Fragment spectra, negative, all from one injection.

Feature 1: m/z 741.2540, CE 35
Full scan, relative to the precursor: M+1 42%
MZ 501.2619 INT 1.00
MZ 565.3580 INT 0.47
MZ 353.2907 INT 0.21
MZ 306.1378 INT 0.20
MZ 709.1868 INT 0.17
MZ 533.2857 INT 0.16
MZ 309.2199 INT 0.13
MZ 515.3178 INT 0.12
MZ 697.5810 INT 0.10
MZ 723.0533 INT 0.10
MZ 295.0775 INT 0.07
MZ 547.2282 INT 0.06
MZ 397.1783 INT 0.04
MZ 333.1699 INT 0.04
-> Fragments: 515.3178 C35H39N4-, 333.1699 C19H25O5-, 306.1378 C13H24NO5S-. Likely CN(CCCn1nnc2cc(CNCC(O)c3ccc(O)c4[nH]c(=O)ccc34)ccc21)C1CCC(OC(=O)C(O)(c2cccs2)c2cccs2)CC1 (C38H42N6O6S2, [M-H]-). Elutes at 81.2 min.
Ranked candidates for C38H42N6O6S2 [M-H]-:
CN(CCCn1nnc2cc(CNCC(O)c3ccc(O)c4[nH]c(=O)ccc34)ccc21)C1CCC(OC(=O)C(O)(c2cccs2)c2cccs2)CC1, p=0.73
not listed, p=0.27

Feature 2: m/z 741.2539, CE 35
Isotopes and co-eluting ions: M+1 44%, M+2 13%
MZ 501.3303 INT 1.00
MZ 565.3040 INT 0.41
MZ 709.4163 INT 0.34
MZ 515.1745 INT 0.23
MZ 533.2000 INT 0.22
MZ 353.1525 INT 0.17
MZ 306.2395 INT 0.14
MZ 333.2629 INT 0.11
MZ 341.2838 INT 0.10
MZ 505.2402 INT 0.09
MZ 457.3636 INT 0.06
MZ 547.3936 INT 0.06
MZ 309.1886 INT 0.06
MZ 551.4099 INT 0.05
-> Tentative composition C38H41N6O6S2-. A better scan would help confirm this. Elutes at 81.2 min.

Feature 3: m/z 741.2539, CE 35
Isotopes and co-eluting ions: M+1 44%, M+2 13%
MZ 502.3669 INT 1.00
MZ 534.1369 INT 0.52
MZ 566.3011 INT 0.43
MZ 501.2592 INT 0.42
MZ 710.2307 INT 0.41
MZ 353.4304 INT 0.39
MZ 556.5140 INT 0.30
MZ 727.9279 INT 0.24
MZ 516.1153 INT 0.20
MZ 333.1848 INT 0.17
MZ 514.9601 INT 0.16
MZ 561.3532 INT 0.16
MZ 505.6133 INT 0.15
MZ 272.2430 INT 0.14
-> Tentative composition C38H41N6O6S2-. Elutes at 81.2 min.

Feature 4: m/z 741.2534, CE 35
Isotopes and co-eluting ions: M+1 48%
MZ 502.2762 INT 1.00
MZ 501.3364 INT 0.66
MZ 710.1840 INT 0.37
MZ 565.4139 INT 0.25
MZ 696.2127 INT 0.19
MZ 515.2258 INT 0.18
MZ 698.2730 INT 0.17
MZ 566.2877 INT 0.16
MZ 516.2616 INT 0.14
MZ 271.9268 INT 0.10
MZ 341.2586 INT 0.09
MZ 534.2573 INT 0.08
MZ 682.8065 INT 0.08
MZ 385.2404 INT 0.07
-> Tentative composition C38H41N6O6S2-. A better scan would help confirm this. Elutes at 81.3 min.

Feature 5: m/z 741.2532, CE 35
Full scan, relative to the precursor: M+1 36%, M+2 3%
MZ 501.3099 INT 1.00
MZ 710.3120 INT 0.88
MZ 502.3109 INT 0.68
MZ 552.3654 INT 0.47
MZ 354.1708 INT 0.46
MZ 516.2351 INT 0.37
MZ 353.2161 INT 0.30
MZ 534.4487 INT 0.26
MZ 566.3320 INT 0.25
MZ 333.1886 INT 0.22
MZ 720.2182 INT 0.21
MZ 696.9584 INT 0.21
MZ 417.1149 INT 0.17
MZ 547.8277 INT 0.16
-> Tentative composition C38H41N6O6S2-. A better scan would help confirm this. Elutes at 81.3 min.

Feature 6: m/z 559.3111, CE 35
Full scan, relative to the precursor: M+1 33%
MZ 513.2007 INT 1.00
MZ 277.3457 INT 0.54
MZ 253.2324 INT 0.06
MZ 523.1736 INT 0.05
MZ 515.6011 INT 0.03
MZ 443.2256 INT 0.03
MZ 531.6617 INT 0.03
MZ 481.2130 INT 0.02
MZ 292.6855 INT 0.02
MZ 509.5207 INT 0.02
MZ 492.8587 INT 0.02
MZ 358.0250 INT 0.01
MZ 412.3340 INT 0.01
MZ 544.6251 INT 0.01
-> Tentative composition C28H47O11-. A better scan would help confirm this. Much of the strong signal is not assigned to this ion. Elutes at 81.5 min.

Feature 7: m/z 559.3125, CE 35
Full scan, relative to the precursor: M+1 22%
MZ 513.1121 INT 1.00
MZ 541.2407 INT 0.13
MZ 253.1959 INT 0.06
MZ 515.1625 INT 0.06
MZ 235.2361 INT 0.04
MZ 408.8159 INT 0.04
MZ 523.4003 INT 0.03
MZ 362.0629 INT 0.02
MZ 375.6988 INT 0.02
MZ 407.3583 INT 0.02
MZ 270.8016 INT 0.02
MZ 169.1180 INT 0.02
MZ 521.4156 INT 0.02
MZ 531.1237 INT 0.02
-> Tentative composition C28H47O11-. A better scan would help confirm this. Much of the strong signal is not assigned to this ion. Elutes at 81.6 min.

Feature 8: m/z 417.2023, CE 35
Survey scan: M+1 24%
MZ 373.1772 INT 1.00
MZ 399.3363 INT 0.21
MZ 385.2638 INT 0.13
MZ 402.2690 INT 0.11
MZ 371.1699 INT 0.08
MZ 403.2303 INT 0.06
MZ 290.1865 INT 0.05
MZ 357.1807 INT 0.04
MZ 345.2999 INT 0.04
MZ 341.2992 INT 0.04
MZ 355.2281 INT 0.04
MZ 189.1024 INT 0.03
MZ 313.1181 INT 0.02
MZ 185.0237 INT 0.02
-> Peaks explained: 373.1772 C20H25N2O5-, 357.1807 C20H25N2O4-. Tentative composition C22H29N2O6-. Elutes at 81.6 min.

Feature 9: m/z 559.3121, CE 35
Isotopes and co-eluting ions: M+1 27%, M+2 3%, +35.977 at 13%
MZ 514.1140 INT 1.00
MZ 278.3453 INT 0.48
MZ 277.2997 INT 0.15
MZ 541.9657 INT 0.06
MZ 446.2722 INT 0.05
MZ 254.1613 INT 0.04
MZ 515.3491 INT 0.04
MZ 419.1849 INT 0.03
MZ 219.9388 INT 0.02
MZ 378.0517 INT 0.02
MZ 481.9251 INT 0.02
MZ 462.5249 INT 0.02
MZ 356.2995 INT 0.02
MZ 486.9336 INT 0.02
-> Tentative composition C28H47O11-. A better scan would help confirm this. Much of the strong signal is not assigned to this ion. Elutes at 81.7 min.

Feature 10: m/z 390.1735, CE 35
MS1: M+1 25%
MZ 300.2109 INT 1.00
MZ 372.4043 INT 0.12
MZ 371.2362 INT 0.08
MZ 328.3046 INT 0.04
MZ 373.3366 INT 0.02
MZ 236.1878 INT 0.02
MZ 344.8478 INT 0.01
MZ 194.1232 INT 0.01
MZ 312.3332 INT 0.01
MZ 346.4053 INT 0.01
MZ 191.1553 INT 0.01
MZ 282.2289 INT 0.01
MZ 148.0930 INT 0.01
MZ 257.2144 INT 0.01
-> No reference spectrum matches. Ranked ion formulas (unconfirmed): C21H28NO4S- (score 0.17, explains 45%). Elutes at 81.8 min.

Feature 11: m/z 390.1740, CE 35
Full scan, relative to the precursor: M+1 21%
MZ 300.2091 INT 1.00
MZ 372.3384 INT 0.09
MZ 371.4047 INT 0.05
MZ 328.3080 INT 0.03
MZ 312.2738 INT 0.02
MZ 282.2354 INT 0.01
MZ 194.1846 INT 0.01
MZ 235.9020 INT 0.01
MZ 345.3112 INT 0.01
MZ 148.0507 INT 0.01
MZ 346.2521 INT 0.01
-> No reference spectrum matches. Ranked ion formulas (unconfirmed): C21H28NO4S- (score 0.16, explains 40%). Elutes at 81.8 min.

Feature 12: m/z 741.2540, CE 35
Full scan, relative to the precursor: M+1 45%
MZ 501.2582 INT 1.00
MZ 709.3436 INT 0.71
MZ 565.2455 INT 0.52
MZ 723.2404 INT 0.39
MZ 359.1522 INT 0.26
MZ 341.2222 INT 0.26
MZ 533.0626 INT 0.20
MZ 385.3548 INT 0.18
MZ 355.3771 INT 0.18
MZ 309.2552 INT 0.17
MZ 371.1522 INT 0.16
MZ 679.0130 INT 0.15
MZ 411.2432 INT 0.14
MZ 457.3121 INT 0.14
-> Fragments: 723.2404 C38H39N6O5S2-, 501.2582 C31H37N2O2S-. Likely CN(CCCn1nnc2cc(CNCC(O)c3ccc(O)c4[nH]c(=O)ccc34)ccc21)C1CCC(OC(=O)C(O)(c2cccs2)c2cccs2)CC1 (C38H42N6O6S2, [M-H]-). Elutes at 81.9 min.

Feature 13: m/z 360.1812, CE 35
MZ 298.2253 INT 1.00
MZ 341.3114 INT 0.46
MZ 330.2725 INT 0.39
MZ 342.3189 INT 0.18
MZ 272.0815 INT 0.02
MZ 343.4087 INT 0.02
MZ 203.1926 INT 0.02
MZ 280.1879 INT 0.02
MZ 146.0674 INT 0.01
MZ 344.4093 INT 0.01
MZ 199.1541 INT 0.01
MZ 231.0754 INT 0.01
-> Tentative composition C20H26NO5-. Much of the strong signal is not assigned to this ion. Elutes at 82.2 min.

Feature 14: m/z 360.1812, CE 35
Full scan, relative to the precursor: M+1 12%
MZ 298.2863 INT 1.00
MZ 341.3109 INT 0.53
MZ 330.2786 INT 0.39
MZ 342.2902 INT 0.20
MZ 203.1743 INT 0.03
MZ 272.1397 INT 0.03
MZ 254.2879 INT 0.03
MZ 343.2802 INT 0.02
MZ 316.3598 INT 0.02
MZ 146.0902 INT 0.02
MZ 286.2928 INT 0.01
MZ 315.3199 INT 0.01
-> Tentative composition C20H26NO5-. A better scan would help confirm this. Much of the strong signal is not assigned to this ion. Elutes at 82.2 min.

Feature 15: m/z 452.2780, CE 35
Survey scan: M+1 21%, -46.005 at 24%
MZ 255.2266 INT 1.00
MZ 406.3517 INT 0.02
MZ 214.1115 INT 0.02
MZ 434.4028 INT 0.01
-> Tentative composition C21H43NO7P-. Elutes at 82.3 min.

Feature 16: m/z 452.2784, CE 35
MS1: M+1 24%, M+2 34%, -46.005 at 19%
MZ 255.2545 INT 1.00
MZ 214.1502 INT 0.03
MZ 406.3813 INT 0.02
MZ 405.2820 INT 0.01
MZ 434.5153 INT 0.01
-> Tentative composition C21H43NO7P-. A better scan would help confirm this. Elutes at 82.3 min.

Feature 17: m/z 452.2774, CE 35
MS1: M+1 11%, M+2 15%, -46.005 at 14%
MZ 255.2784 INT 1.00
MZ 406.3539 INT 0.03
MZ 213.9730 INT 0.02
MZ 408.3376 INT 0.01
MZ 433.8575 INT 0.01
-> Tentative composition C21H43NO7P-. A better scan would help confirm this. Elutes at 82.4 min.

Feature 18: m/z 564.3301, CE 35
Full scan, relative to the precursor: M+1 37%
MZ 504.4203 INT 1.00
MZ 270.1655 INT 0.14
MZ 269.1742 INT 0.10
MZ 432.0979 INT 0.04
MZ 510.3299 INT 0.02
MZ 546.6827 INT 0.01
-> Tentative composition C27H51NO9P-. A better scan would help confirm this. Much of the strong signal is not assigned to this ion. Elutes at 82.4 min.

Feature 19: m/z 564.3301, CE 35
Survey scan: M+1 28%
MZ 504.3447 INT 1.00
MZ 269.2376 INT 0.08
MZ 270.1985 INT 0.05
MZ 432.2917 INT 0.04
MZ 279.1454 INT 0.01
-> Tentative composition C27H51NO9P-. A better scan would help confirm this. Elutes at 82.4 min.

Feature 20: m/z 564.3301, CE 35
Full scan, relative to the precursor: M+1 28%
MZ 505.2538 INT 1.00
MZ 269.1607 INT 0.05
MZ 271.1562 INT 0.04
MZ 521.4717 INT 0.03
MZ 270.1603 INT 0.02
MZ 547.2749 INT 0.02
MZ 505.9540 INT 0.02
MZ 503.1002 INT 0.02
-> Tentative composition C27H51NO9P-. A better scan would help confirm this. Elutes at 82.4 min.

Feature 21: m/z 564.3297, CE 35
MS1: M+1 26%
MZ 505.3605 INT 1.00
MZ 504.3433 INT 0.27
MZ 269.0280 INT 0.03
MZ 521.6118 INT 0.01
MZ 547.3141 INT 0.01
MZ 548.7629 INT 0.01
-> Tentative composition C27H51NO9P-. A better scan would help confirm this. Elutes at 82.5 min.

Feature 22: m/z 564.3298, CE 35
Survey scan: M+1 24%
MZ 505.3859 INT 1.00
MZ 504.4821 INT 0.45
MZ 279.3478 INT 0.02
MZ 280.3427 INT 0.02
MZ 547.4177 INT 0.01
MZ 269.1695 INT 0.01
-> Tentative composition C27H51NO9P-. A better scan would help confirm this. Much of the strong signal is not assigned to this ion. Elutes at 82.5 min.

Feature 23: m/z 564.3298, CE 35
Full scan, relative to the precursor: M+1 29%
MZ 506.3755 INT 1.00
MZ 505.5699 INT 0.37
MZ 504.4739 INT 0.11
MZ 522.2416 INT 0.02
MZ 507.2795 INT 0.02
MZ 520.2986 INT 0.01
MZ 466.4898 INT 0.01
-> Composition C27H51NO9P-; not identified further. A better scan would help confirm this. Much of the strong signal is not assigned to this ion. Elutes at 82.6 min.

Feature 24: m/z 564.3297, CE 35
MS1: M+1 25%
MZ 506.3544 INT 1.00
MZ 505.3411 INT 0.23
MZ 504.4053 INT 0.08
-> Composition C27H51NO9P-; not identified further. A better scan would help confirm this. Much of the strong signal is not assigned to this ion. Elutes at 82.6 min.

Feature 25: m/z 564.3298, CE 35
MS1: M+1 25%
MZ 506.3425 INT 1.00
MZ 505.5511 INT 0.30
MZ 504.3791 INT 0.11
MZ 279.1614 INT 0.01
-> Composition C27H51NO9P-; not identified further. A better scan would help confirm this. Elutes at 82.6 min.

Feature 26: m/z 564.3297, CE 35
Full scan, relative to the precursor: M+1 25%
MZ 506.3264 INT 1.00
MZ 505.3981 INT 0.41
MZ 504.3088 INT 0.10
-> Main product ions: 506.3264 C25H49NO7P-, 504.3088 C25H47NO7P-. Tentative composition C27H51NO9P-. Elutes at 83.0 min.

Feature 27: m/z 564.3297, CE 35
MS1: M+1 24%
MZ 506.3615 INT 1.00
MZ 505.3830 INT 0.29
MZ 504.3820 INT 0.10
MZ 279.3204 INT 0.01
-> Tentative composition C27H51NO9P-. A better scan would help confirm this. Much of the strong signal is not assigned to this ion. Elutes at 83.1 min.

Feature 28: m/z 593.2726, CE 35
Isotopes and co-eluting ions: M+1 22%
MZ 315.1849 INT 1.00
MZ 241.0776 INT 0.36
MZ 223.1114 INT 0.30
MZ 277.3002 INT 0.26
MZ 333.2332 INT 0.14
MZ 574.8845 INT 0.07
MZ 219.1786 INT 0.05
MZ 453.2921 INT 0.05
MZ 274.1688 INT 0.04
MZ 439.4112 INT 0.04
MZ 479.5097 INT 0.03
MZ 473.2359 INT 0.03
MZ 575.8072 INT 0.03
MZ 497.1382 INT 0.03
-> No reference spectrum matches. Ranked ion formulas (unconfirmed): C30H45N2O6S2- (score 0.16, explains 61%). Elutes at 83.2 min.

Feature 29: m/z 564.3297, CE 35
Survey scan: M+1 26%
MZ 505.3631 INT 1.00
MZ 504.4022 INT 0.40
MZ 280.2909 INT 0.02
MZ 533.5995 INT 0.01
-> Tentative composition C27H51NO9P-. A better scan would help confirm this. Elutes at 83.4 min.

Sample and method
Listed for the study as a whole: Petroselinum crispum, blank sample
MS platform: LTQ-FT (Thermo Fisher Scientific)
This injection: cultivar: Paramount; tissue: root; treatment: cultivation shelf grown; organism: Petroselinum crispum
Title: LC-MS analysis of parsley
